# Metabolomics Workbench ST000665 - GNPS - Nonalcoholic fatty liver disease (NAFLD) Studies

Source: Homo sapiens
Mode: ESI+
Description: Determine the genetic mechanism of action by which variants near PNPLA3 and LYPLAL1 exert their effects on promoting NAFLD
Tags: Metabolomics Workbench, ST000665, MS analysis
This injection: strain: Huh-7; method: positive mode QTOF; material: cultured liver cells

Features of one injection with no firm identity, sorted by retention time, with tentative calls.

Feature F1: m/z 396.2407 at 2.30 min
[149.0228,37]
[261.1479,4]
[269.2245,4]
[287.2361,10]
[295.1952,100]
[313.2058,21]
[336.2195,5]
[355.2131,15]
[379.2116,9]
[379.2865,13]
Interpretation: Unknown.

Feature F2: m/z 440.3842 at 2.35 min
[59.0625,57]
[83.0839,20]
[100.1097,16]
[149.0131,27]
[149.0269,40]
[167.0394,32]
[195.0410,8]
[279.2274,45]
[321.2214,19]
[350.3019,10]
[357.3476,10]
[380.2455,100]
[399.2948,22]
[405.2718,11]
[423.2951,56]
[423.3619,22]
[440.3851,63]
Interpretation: Tentative composition C23H52NO6+. The selected precursor is its M+2 isotope peak.

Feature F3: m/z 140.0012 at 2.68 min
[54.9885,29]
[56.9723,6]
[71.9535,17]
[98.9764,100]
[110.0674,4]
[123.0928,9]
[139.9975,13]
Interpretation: Likely inorganic or metal-containing ion. Estimated probability 0.80.

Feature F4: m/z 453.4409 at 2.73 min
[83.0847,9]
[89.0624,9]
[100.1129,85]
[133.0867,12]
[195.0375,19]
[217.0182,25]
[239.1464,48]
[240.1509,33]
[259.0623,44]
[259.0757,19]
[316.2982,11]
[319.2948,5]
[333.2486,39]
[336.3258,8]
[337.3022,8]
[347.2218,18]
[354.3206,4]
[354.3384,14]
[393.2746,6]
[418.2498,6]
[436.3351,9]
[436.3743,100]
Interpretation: By mass alone: 133.0867 C6H13O3+, 100.1129 C6H14N+, 83.0847 C6H11+.

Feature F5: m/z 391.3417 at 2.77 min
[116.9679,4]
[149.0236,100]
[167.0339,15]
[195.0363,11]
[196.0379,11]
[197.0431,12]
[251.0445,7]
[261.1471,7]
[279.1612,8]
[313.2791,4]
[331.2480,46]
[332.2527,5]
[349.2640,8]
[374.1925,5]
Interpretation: Tentative composition C22H47O5+. The call may need more than this one scan.

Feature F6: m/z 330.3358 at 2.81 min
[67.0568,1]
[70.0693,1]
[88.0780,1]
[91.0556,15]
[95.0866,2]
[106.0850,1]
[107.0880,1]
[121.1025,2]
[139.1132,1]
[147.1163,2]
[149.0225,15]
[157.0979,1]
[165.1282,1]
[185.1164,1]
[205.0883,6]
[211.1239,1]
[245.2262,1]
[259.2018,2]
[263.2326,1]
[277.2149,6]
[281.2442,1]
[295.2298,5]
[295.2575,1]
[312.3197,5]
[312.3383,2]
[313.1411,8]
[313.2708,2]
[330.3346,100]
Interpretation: Tentative composition C20H44NO2+.

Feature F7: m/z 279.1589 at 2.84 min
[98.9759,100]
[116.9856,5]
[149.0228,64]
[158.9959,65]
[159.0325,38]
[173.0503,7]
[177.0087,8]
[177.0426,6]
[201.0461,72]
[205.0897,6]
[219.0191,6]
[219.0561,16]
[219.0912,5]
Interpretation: Likely calcium adduct ion: CaC10H27N2O4+. Estimated probability 0.73.

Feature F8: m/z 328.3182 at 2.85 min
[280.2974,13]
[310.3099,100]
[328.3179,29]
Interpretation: Mass differences fit H2O to 310.3099. Ranked ion formulas (unconfirmed): C20H42NO2+ (27% of fragment height). The first would be C20H41NO2 as [M+H]+.

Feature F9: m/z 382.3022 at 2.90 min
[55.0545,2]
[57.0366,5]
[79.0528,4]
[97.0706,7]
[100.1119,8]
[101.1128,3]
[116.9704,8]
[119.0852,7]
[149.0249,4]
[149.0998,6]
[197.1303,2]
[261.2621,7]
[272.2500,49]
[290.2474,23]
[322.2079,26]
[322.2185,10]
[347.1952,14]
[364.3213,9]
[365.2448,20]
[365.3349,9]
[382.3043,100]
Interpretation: By mass alone: 119.0852 C9H11+, 100.1119 C6H14N+.

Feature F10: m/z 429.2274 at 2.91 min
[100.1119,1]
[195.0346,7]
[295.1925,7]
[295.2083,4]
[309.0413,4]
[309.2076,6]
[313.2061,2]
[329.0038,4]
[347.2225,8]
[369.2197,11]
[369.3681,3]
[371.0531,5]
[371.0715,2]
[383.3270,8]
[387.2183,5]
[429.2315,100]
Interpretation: Mass differences fit C2H2O to 387.2183. By mass alone: 100.1119 C6H14N+.

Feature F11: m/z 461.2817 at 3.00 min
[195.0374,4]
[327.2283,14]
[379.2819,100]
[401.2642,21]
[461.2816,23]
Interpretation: Mass differences fit C2H4O2 to 401.2642. Ranked ion formulas (unconfirmed): C20H42N2NaO8+ (79% of fragment height).

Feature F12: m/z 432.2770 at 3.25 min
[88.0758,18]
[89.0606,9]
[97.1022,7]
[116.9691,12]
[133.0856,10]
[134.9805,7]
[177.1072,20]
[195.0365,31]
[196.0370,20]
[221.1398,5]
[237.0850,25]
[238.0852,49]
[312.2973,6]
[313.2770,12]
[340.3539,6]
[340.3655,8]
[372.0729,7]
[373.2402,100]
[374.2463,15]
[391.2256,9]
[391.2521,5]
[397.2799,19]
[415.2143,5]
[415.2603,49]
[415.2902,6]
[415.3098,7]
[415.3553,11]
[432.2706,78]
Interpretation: By mass alone: 97.1022 C7H13+, 89.0606 C4H9O2+, 88.0758 C4H10NO+.

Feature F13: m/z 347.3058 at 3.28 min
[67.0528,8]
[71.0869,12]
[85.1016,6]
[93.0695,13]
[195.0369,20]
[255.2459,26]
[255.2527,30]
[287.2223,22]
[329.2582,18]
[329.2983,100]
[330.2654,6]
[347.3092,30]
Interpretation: Tentative composition C20H41O4+. The selected precursor is its M+2 isotope peak.

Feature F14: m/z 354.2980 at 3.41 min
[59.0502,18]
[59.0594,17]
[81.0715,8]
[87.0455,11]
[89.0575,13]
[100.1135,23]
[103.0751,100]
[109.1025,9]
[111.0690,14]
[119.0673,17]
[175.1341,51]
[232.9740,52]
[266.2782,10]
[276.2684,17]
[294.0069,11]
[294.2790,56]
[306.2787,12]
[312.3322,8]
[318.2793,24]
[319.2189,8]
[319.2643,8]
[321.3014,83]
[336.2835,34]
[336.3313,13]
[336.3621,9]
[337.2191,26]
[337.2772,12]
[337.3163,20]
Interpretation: Mass differences fit 2 H2O to 318.2793, C2H4O2 to 294.2790. Ranked ion formulas (unconfirmed): C21H40NO3+ (52% of fragment height). The first would be C21H39NO3 as [M+H]+. If C21H40NO3+: peaks explained: 319.2643 C21H35O2+, 318.2793 C21H36NO+, 306.2787 C20H36NO+, 294.2790 C19H36NO+, 276.2684 C19H34N+, 175.1341 C9H19O3+, 103.0751 C5H11O2+, 59.0502 C3H7O+.

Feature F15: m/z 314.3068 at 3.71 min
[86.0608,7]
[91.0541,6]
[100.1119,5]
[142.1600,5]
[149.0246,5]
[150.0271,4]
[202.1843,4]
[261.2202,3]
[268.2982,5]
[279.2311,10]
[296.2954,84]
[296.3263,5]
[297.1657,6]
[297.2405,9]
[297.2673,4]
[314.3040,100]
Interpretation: By mass alone: 142.1600 C9H20N+, 100.1119 C6H14N+, 91.0541 C7H7+, 86.0608 C4H8NO+.
